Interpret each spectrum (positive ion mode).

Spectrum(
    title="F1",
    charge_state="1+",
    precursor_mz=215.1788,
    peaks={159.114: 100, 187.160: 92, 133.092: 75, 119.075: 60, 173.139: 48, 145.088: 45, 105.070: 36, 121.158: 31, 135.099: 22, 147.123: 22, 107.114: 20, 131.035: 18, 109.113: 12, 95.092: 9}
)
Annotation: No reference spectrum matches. No confident formula. Fragments with one fitting formula: 105.070 C8H9+. Retention time: 28.6 min.

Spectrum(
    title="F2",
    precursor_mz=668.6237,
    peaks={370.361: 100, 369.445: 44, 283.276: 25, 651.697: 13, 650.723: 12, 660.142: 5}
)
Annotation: Best ion formula, uncertain: C45H80NO2+. What was isolated is the M+2 isotope of that ion. Retention time: 28.7 min.

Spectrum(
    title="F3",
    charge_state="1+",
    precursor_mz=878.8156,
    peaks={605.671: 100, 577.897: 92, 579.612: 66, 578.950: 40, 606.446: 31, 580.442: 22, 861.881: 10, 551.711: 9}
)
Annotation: Best ion formula, uncertain: C55H108NO6+. Much of the strong signal is not assigned to this ion. Retention time: 28.7 min.

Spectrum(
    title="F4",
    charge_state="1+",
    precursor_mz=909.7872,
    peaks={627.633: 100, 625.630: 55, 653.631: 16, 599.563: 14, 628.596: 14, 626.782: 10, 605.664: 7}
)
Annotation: The ion is C57H106NaO6+. This scan alone may not settle the call. Retention time: 28.7 min.

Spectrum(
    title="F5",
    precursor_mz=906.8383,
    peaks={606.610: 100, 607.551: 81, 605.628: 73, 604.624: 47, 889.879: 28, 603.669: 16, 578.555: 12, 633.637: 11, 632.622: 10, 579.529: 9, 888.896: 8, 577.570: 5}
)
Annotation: The ion is C57H110NO6+. What was isolated is the M+2 isotope of that ion. Retention time: 28.7 min.

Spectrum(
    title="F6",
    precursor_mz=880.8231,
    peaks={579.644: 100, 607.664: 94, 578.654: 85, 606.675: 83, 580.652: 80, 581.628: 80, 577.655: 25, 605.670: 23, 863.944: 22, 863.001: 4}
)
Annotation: Best ion formula, uncertain: C55H108NO6+. What was isolated is the M+2 isotope of that ion. Retention time: 28.7 min.

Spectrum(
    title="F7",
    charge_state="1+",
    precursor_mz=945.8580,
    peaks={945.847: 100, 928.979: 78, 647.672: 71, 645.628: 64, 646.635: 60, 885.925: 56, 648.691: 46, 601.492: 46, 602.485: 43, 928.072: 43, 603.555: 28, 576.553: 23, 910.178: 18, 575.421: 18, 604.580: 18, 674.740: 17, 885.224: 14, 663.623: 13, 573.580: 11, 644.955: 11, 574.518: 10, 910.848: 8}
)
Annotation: Best ion formula, uncertain: C59H113N2O6+. This ion alone may not settle the call. Retention time: 28.7 min.

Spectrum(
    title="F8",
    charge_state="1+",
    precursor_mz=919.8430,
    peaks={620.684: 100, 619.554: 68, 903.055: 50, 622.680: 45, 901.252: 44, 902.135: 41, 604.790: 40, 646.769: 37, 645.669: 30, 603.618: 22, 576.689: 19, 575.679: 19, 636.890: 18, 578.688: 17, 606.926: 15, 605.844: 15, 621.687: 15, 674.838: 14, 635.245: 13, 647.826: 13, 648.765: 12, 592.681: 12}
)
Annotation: Best ion formula, uncertain: C57H111N2O6+. This ion alone may not settle the call. Retention time: 28.8 min.

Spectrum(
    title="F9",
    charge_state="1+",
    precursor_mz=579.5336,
    peaks={579.534: (100, "C37H71O4+ precursor"), 95.085: (33, "C7H11+"), 109.101: (24, "C8H13+"), 123.117: (15, "C9H15+"), 97.101: (14, "C7H13+"), 239.237: (13, "C16H31O+"), 111.117: (8, "C8H15+"), 137.133: (7, "C10H17+"), 267.269: (6, "C18H35O+"), 151.148: (3, "C11H19+"), 135.117: (3, "C10H15+"), 121.101: (3, "C9H13+"), 165.164: (3, "C12H21+"), 125.133: (2, "C9H17+"), 221.227: (2, "C16H29+"), 266.256: 2, 110.104: 2, 96.089: 2, 249.258: (2, "C18H33+"), 265.253: (2, "C18H33O+")}
)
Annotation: Best ion formula, uncertain: C37H71O4+. Retention time: 28.8 min.

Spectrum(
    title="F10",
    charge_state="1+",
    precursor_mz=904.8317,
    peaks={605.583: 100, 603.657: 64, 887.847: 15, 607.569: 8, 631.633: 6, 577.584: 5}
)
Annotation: Best ion formula, uncertain: C57H110NO6+. This scan alone may not settle the call. Retention time: 28.8 min.

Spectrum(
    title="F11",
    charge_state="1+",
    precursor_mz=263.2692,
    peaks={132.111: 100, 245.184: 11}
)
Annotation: Best ion formula, uncertain: C14H35N2O2+. This scan alone may not settle the call. Much of the strong signal is not assigned to this ion. Retention time: 28.9 min.

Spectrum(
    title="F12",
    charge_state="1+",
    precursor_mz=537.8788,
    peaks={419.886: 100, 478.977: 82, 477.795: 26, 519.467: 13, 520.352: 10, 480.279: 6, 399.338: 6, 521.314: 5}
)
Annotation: Reads as inorganic or metal-containing ion. This scan alone may not settle the call. Confidence 0.78. Retention time: 28.9 min.

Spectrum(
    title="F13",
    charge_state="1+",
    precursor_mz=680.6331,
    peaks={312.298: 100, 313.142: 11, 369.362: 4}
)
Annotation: Best ion formula, uncertain: C46H82NO2+. This scan alone may not settle the call. Much of the strong signal is not assigned to this ion. Retention time: 29.2 min.

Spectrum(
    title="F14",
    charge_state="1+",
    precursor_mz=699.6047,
    peaks={699.604: (100, "C47H80NaO2+ precursor"), 303.229: (86, "C18H32NaO2+"), 397.383: (11, "C29H49+"), 161.132: (5, "C12H17+"), 331.261: (5, "C20H36NaO2+"), 147.117: (4, "C11H15+"), 305.246: (4, "C18H34NaO2+")}
)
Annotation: Tentatively SE 29:1/18:2, CCCCCC=CCC=CCCCCCCCC(=O)OC1CCC2(C)C(=CCC3C2CCC2(C)C(C(C)CCC(CC)C(C)C)CCC32)C1 or a related isomer (C47H80O2, [M+Na]+). Confidence 0.59. Retention time: 29.2 min.
Structure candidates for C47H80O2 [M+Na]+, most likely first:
SE 29:1/18:2, CCCCCC=CCC=CCCCCCCCC(=O)OC1CCC2(C)C(=CCC3C2CCC2(C)C(C(C)CCC(CC)C(C)C)CCC32)C1: 59%
CCCCCC1CC1CC1CC1CCCCCCCC(=O)OC1CCC2(C)C(=CCC3C2CCC2(C)C(C(C)CCCC(C)C)CCC32)C1: 4%
none of these: 37%

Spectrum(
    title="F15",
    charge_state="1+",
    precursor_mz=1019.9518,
    peaks={1019.951: (100, "C72H123O2+ precursor"), 369.352: (45, "C27H45+"), 147.117: (15, "C11H15+"), 737.697: (14, "C54H89+"), 135.117: (13, "C10H15+"), 161.133: (13, "C12H17+"), 149.133: (12, "C11H17+"), 95.085: (11, "C7H11+"), 109.101: (11, "C8H13+"), 175.148: (9, "C13H19+"), 689.624: (9, "C48H81O2+"), 123.117: (8, "C9H15+"), 121.101: (7, "C9H13+"), 697.664: (7, "C51H85+"), 189.164: (6, "C14H21+"), 163.148: (6, "C12H19+"), 215.180: (6, "C16H23+"), 219.211: (5, "C16H27+"), 259.243: (5, "C19H31+"), 133.101: (5, "C10H13+"), 287.273: (5, "C21H35+"), 203.180: (5, "C15H23+")}
)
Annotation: C72H123O2+; most likely C72H122O2 as [M+H]+. No structure assigned. This scan alone may not settle the call. Confidence 0.71. Retention time: 29.3 min.
Structure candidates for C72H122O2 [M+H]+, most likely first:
CC(C)CCCC(C)C1CCC2C3CC=C4CC(CCCCCCCCC=CCCCCCCCC(=O)OC5CCC6(C)C(=CCC7C6CCC6(C)C(C(C)CCCC(C)C)CCC76)C5)CCC4(C)C3CCC12C: 25%
none of these: 75%

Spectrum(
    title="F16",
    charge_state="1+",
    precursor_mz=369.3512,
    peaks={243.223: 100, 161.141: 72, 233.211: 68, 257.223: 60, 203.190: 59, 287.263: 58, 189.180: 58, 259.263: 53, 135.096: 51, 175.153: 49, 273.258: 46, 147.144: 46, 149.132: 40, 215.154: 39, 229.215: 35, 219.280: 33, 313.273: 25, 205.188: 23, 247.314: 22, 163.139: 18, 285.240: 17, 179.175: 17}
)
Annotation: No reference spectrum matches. No confident formula. Fragments with one fitting formula: 149.132 C11H17+. Retention time: 29.3 min.

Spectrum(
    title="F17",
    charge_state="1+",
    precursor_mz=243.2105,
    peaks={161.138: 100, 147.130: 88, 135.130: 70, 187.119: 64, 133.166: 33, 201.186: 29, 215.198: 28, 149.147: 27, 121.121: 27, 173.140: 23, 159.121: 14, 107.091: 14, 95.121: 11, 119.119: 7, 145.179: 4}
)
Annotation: The ion is C18H27+. This scan alone may not settle the call. Much of the strong signal is not assigned to this ion. Retention time: 29.3 min.

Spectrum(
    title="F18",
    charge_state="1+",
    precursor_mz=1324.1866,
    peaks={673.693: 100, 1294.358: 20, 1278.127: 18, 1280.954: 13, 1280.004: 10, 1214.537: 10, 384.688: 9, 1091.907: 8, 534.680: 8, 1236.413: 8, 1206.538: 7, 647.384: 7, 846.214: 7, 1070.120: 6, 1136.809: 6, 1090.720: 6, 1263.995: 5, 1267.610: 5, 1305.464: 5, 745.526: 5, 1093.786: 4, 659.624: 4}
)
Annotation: Best ion formula, uncertain: C90H156NaO4+. This ion alone may not settle the call. Much of the strong signal is not assigned to this ion. Retention time: 29.3 min.

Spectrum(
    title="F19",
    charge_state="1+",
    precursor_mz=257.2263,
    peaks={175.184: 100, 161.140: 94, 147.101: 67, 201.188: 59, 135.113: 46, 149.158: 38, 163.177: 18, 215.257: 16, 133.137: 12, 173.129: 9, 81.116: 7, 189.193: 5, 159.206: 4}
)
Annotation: The ion is C19H29+. This scan alone may not settle the call. Much of the strong signal is not assigned to this ion. Retention time: 29.3 min.

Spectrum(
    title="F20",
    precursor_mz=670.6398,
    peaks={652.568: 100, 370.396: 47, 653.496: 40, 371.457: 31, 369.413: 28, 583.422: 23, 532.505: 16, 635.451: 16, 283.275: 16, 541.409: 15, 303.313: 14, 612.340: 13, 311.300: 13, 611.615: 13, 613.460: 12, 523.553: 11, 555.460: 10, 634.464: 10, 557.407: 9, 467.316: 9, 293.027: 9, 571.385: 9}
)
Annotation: Best ion formula, uncertain: C45H82NO2+. What was isolated is the M+2 isotope of that ion. Retention time: 29.3 min.

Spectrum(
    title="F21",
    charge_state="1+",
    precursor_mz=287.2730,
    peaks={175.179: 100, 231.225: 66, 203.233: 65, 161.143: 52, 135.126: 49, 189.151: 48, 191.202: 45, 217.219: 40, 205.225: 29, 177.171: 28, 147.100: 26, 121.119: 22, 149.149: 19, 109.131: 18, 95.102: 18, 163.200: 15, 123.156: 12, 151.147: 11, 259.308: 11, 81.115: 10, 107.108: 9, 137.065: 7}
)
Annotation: The ion is C21H35+. This scan alone may not settle the call. Much of the strong signal is not assigned to this ion. Retention time: 29.3 min.

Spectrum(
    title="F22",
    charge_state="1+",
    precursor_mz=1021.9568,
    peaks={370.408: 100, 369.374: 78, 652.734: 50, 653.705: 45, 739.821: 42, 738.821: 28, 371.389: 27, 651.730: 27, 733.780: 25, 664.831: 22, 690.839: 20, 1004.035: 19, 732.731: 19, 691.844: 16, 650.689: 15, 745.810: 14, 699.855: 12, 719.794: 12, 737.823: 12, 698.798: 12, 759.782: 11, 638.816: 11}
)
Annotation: Best ion formula, uncertain: C72H123O2+. What was isolated is the M+2 isotope of that ion. Retention time: 29.3 min.

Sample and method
Acquired on: LTQ Velos ETD
Run type: pooled QC
Method: LC-MS/MS lipidomics positive mode
Title: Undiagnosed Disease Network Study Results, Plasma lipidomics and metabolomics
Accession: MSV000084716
